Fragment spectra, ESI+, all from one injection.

{"spectrum_id": 1, "selected_ion_mz": 205.0961, "peaks": [[115.054,208,"C9H7+"],[118.064,999,"C8H8N+"],[132.080,308,"C9H10N+"],[142.065,182,"C10H8N+"],[143.072,336,"C10H9N+•"],[144.080,279,"C10H10N+"],[146.059,663,"C9H8NO+"],[159.091,160,"C10H11N2+ tryptophan immonium"],[170.060,164,"C11H8NO+"],[188.070,165,"C11H10NO2+"]]}
Result: [M+H]+ of C11H12N2O2, probably Tryptophan, NC(Cc1c[nH]c2ccccc12)C(=O)O. (p = 0.71). RT 0.9 min.
Candidates for C11H12N2O2 [M+H]+, with the chance of each: Tryptophan, NC(Cc1c[nH]c2ccccc12)C(=O)O (0.71); none of these (0.29)

{"spectrum_id": 2, "selected_ion_mz": 321.1437, "peaks": [[138.090,259,"C8H12NO+"],[148.075,444,"C9H10NO+"],[164.070,262,"C9H10NO2+"],[166.086,454,"C9H12NO2+"],[190.086,476,"C11H12NO2+"],[194.082,364],[216.101,466,"C13H14NO2+"],[230.118,635],[256.096,320,"C15H14NO3+"],[258.112,999,"C15H16NO3+"]]}
Result: Best ion formula, uncertain: C16H21N2O5+. This ion alone may not settle the call. (p = 0.61). RT 4.4 min.

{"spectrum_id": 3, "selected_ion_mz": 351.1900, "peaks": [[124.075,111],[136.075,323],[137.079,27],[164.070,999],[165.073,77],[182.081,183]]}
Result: Low-mass fragments fit 136.075 C8H10NO+, 124.075 C7H10NO+. Ranked ion formulas (unconfirmed): C18H27N2O5+, score 0.08. RT 4.2 min.

{"spectrum_id": 4, "selected_ion_mz": 319.1651, "peaks": [[192.101,165,"C11H14NO2+"],[214.149,189],[229.133,816,"C14H17N2O+"],[241.131,231,"C15H17N2O+"],[242.140,208,"C15H18N2O+•"],[259.145,169],[273.161,664],[289.151,160],[301.154,999,"C17H21N2O3+"],[302.156,343]]}
Result: C17H23N2O4+; most likely C17H22N2O4 as [M+H]+. No structure assigned. (p = 0.78). RT 4.9 min.

{"spectrum_id": 5, "selected_ion_mz": 303.1345, "peaks": [[138.091,173,"C8H12NO+"],[164.070,208,"C9H10NO2+"],[200.104,256],[212.112,127],[217.132,134,"C13H17N2O+"],[229.136,151],[245.127,999,"C14H17N2O2+"],[257.128,350,"C15H17N2O2+"],[258.110,323],[287.140,246]]}
Result: C16H19N2O4+; most likely C16H18N2O4 as [M+H]+. No structure assigned. A better scan would help confirm this. (p = 0.82). RT 4.2 min.

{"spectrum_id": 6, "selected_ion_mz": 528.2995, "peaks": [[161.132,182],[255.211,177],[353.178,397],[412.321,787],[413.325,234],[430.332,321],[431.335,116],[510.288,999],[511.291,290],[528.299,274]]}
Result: C27H46NO7S+; most likely C27H45NO7S as [M+H]+. No structure assigned. RT 4.3 min.

{"spectrum_id": 7, "selected_ion_mz": 434.1892, "peaks": [[127.087,139],[169.097,485,"C8H13N2O2+"],[201.069,320],[240.173,90],[272.112,124,"C13H22NOS2+"],[306.130,101],[323.156,144,"C12H27N4O2S2+"],[374.167,92],[392.181,192],[434.188,999,"precursor"]]}
Result: C17H32N5O4S2+; most likely C17H31N5O4S2 as [M+H]+. No structure assigned. (p = 0.82). RT 0.4 min.

{"spectrum_id": 8, "selected_ion_mz": 589.3024, "peaks": [[346.191,138,"C24H26O2+•"],[348.207,230,"C24H28O2+•"],[392.196,128],[406.212,197],[421.236,207],[464.218,999,"C31H30NO3+"],[465.225,850,"C28H33O6+"],[466.230,334],[467.235,76],[589.302,273,"precursor"]]}
Result: C33H41N4O6+; most likely C33H40N4O6 as [M+H]+. No structure assigned. Class: Tetrapyrroles and derivatives. (p = 0.87). RT 5.1 min.
Candidates for C33H40N4O6 [M+H]+, with the chance of each: CC=C1C(=CC2=NC(=Cc3[nH]c(CC4NC(=O)C(CC)=C4C)c(C)c3CCC(=O)O)C(CCC(=O)O)=C2C)NC(=O)C1C (in silico) (0.13); none of these (0.87)

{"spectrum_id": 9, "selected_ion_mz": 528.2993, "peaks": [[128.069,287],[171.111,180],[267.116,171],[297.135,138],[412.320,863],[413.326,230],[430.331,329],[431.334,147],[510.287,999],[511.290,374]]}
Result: Composition C27H46NO7S+; not identified further. RT 4.0 min.

{"spectrum_id": 10, "selected_ion_mz": 637.3606, "peaks": [[197.078,53],[343.165,95],[344.170,115,"C19H24N2O4+•"],[394.209,59,"C23H28N3O3+"],[466.234,999,"C28H34O6+•"],[467.240,729,"C28H35O6+"],[468.246,391,"C26H34N3O5+"],[469.249,86],[591.317,349],[592.317,108]]}
Result: Best ion formula, uncertain: C35H49N4O7+. (p = 0.69). RT 4.7 min.

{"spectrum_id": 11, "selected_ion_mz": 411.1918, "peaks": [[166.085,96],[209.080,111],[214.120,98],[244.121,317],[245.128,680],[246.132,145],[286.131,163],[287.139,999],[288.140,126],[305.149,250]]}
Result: Unassigned. RT 4.8 min.

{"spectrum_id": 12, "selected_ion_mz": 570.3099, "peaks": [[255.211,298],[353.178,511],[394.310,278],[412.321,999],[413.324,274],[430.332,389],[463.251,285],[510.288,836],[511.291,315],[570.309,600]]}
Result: C29H48NO8S+; most likely C29H47NO8S as [M+H]+. No structure assigned. RT 4.8 min.

{"spectrum_id": 13, "selected_ion_mz": 395.1967, "peaks": [[120.080,40],[124.075,40,"C7H10NO+"],[212.106,134,"C14H14NO+"],[213.111,23],[226.122,158,"C15H16NO+"],[227.125,24],[271.120,999,"C16H17NO3+•"],[272.126,331],[273.128,42]]}
Result: Best ion formula, uncertain: C23H27N2O4+. A better scan would help confirm this. (p = 0.79). RT 4.1 min.

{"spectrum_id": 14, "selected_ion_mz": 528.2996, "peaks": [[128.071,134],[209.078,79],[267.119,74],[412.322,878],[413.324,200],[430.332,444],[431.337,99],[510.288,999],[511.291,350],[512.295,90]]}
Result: C27H46NO7S+; most likely C27H45NO7S as [M+H]+. No structure assigned. RT 4.1 min.

{"spectrum_id": 15, "selected_ion_mz": 307.1643, "peaks": [[110.059,88,"C6H8NO+"],[123.080,91],[125.021,52],[136.075,740,"C8H10NO+"],[137.093,58],[138.092,423],[139.094,94],[164.070,999,"C9H10NO2+"],[249.110,75,"C14H17O4+"],[251.128,62]]}
Result: Best ion formula, uncertain: C16H23N2O4+. A better scan would help confirm this. (p = 0.71). RT 3.8 min.

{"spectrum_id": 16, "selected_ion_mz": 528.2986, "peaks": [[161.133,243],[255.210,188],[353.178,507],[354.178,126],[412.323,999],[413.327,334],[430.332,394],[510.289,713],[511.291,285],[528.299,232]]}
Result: Best ion formula, uncertain: C27H46NO7S+. A better scan would help confirm this. RT 4.2 min.

{"spectrum_id": 17, "selected_ion_mz": 166.0859, "peaks": [[77.038,58,"C6H5+"],[79.053,52,"C6H7+"],[82.040,34],[91.054,97,"C7H7+"],[93.069,78,"C7H9+"],[103.054,916,"C8H7+"],[104.057,81],[110.034,398],[120.080,999,"C8H10N+"],[121.083,92]]}
Result: Tentatively Phenylalanine, NC(Cc1ccccc1)C(=O)O (C9H11NO2, [M+H]+). (p = 0.65). RT 0.5 min.
Candidates for C9H11NO2 [M+H]+, with the chance of each: Phenylalanine, NC(Cc1ccccc1)C(=O)O (0.65); none of these (0.35)

{"spectrum_id": 18, "selected_ion_mz": 303.1339, "peaks": [[124.076,203],[180.102,403,"C10H14NO2+"],[212.106,193,"C14H14NO+"],[214.119,163],[215.081,148,"C12H11N2O2+"],[228.089,299],[229.134,606],[243.113,345],[257.128,999,"C15H17N2O2+"],[285.123,369,"C16H17N2O3+"]]}
Result: C16H19N2O4+; most likely C16H18N2O4 as [M+H]+. No structure assigned. A better scan would help confirm this. (p = 0.82). RT 4.4 min.

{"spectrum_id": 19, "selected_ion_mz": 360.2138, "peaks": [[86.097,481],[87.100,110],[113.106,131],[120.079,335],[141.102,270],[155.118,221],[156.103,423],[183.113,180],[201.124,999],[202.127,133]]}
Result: Composition C16H30N3O6+; not identified further. A better scan would help confirm this. RT 3.6 min.

{"spectrum_id": 20, "selected_ion_mz": 637.3582, "peaks": [[123.041,97],[209.080,110],[303.168,86,"C17H23N2O3+"],[323.150,97,"C18H19N4O2+"],[344.175,99,"C22H22N3O+"],[466.232,999,"C26H32N3O5+"],[467.237,654],[468.249,353,"C28H36O6+•"],[591.317,331],[592.322,125]]}
Result: Best ion formula, uncertain: C35H49N4O7+. (p = 0.69). RT 4.8 min.

{"spectrum_id": 21, "selected_ion_mz": 607.3124, "peaks": [[148.075,307,"C9H10NO+"],[166.086,999,"C9H12NO2+"],[167.089,104],[273.160,165],[291.170,278,"C16H23N2O3+"],[299.139,98],[452.220,84,"C30H30NO3+"],[480.212,170,"C28H32O7+•"],[481.215,70],[587.287,76]]}
Result: Best ion formula, uncertain: C33H43N4O7+. Class: Tetrapyrroles and derivatives. (p = 0.88). RT 5.2 min.

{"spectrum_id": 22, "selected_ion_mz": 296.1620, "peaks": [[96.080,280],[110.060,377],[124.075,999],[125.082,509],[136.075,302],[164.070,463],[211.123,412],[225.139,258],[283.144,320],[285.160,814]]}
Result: Low-mass fragments fit 136.075 C8H10NO+, 124.075 C7H10NO+, 110.060 C6H8NO+, 96.080 C6H10N+. RT 4.7 min.

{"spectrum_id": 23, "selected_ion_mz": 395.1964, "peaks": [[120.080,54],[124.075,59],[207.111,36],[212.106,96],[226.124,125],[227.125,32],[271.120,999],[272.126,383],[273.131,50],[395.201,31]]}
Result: Best ion formula, uncertain: C23H27N2O4+. A better scan would help confirm this. RT 4.0 min.

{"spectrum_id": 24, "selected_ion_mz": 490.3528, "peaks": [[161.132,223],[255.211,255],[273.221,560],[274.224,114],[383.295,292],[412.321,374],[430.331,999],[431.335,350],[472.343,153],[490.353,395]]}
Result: Composition C29H48NO5+; not identified further. RT 5.2 min.

{"spectrum_id": 25, "selected_ion_mz": 607.3123, "peaks": [[148.075,280,"C9H10NO+"],[166.086,999,"C9H12NO2+"],[167.089,101],[273.160,179],[291.170,293,"C16H23N2O3+"],[299.141,96,"C22H19O+"],[301.155,101],[480.214,88,"C31H30NO4+"],[482.230,64,"C31H32NO4+"],[587.288,60]]}
Result: Best ion formula, uncertain: C33H43N4O7+. (p = 0.88). RT 5.3 min.

{"spectrum_id": 26, "selected_ion_mz": 124.0387, "peaks": [[78.033,536,"C5H4N+"],[79.041,57,"C5H5N+•"],[80.049,569,"C5H6N+"],[81.056,25],[96.043,140,"C5H6NO+"],[106.029,24,"C6H4NO+"],[124.039,999,"precursor"]]}
Result: [M+H]+ of C6H5NO2, probably nicotinic acid, O=C(O)c1cccnc1. (p = 0.89). RT 0.3 min.
Candidates for C6H5NO2 [M+H]+, with the chance of each: nicotinic acid, O=C(O)c1cccnc1 (0.89); none of these (0.11)

{"spectrum_id": 27, "selected_ion_mz": 229.1539, "peaks": [[70.064,151,"C4H8N+"],[96.081,52,"C6H10N+"],[114.055,95,"C5H8NO2+"],[114.091,69,"C6H12NO+"],[116.070,60,"C5H10NO2+"],[123.079,32],[124.075,39],[142.086,999,"C7H12NO2+"],[143.087,63],[229.154,782,"precursor"]]}
Result: Tentatively Tmap, CC(C(=O)N1CCCC1C(=O)[O-])[N+](C)(C)C (C11H21N2O3, [M]+). (p = 0.65). RT 0.4 min.
Candidates, with the chance of each: Tmap, CC(C(=O)N1CCCC1C(=O)[O-])[N+](C)(C)C as [M]+ (0.65); C[N+](C)(C)CCC(=O)N1CCCC1C(=O)O as [M]+ (in silico) (0.03); none of these (0.32)

{"spectrum_id": 28, "selected_ion_mz": 589.3033, "peaks": [[299.138,248,"C17H19N2O3+"],[343.165,999],[344.169,230],[348.205,206,"C22H26N3O+"],[406.212,220],[421.238,178,"C30H31NO+•"],[464.217,724],[465.225,621,"C28H33O6+"],[466.233,643],[467.239,204]]}
Result: C33H41N4O6+; most likely C33H40N4O6 as [M+H]+. No structure assigned. Class: Tetrapyrroles and derivatives. (p = 0.96). RT 4.8 min.
Candidates for C33H40N4O6 [M+H]+, with the chance of each: C=CC1=C(C)C(CC2=NC(=Cc3[nH]c(CC4NC(=O)C(C)=C4CC)c(C)c3CCC(=O)O)C(CCC(=O)O)=C2C)NC1=O (0.50); none of these (0.50)

{"spectrum_id": 29, "selected_ion_mz": 607.3128, "peaks": [[358.151,179,"C19H22N2O5+•"],[359.159,999,"C19H23N2O5+"],[360.163,337],[464.218,188,"C28H32O6+•"],[465.223,152],[466.233,207,"C28H34O6+•"],[467.241,182,"C28H35O6+"],[482.231,152,"C31H32NO4+"],[483.236,141,"C28H35O7+"],[589.301,114,"C33H41N4O6+"]]}
Result: Best ion formula, uncertain: C33H43N4O7+. Class: Tetrapyrroles and derivatives. (p = 0.69). RT 4.5 min.

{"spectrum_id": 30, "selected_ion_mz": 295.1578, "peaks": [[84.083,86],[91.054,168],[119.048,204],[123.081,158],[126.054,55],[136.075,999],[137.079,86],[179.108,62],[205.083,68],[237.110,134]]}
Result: Low-mass fragments fit 136.075 C8H10NO+, 91.054 C7H7+. RT 1.6 min.

{"spectrum_id": 31, "selected_ion_mz": 311.0808, "peaks": [[92.049,154,"C6H6N+"],[108.044,353,"C6H6NO+"],[154.061,84,"C6H8N3O2+"],[155.068,79],[156.011,414,"C6H6NO2S+"],[156.076,999,"C6H10N3O2+"],[173.057,84],[218.023,103,"C6H8N3O4S+"],[245.103,122,"C12H13N4O2+"],[311.080,194,"precursor"]]}
Result: [M+H]+ of C12H14N4O4S, probably Sulfadimethoxine, COc1cc(NS(=O)(=O)c2ccc(N)cc2)nc(OC)n1. (p = 0.79). RT 4.3 min.
Candidates for C12H14N4O4S [M+H]+, with the chance of each: Sulfadimethoxine, COc1cc(NS(=O)(=O)c2ccc(N)cc2)nc(OC)n1 (0.79); sulphamoprine, COc1cc(OC)nc(NS(=O)(=O)c2ccc(N)cc2)n1 (0.09); Sulfadoxine, COc1ncnc(NS(=O)(=O)c2ccc(N)cc2)c1OC (0.05); none of these (0.07)

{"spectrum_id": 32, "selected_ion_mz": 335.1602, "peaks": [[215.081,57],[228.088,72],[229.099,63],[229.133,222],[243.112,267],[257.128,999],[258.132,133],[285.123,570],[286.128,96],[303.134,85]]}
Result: C17H23N2O5+; most likely C17H22N2O5 as [M+H]+. No structure assigned. RT 4.4 min.

{"spectrum_id": 33, "selected_ion_mz": 192.0657, "peaks": [[98.954,72],[107.048,267,"C7H7O+"],[118.063,177],[128.049,999,"C9H6N+"],[129.050,76],[132.044,179,"C8H6NO+"],[135.043,209,"C8H7O2+"],[146.059,998,"C9H8NO+"],[147.063,100],[147.091,85]]}
Result: [M+H]+ of C10H9NO3, probably (2-oxo-2,3-dihydro-1H-indol-3-yl)acetic acid, O=C(O)CC1C(O)=Nc2ccccc21. Class: Indoles and derivatives. (p = 0.86). RT 3.0 min.
Candidates for C10H9NO3 [M+H]+, with the chance of each: (2-oxo-2,3-dihydro-1H-indol-3-yl)acetic acid, O=C(O)CC1C(O)=Nc2ccccc21 (0.86); none of these (0.14)

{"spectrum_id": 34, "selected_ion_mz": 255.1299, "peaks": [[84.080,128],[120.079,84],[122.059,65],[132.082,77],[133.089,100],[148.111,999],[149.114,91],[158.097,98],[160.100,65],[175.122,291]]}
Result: Low-mass fragments fit 84.080 C5H10N+. RT 0.8 min.

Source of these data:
Study organism: Homo sapiens
Mass spectrometer: maXis
Study design: A foodomics reference dataset profiling metabolites of many foods, beverages, feces and plasma by untargeted LC-MS/MS. Each run is a different food item, so there is no designed comparison between conditions.
Run details: extract: ethanol; method: C18 RP-UHPLC, positive polarity, Bruker maXis Impact
Data set: CIAO C18-LC-MS/MS Positive Polarity
Tags: fecal, plasma, food
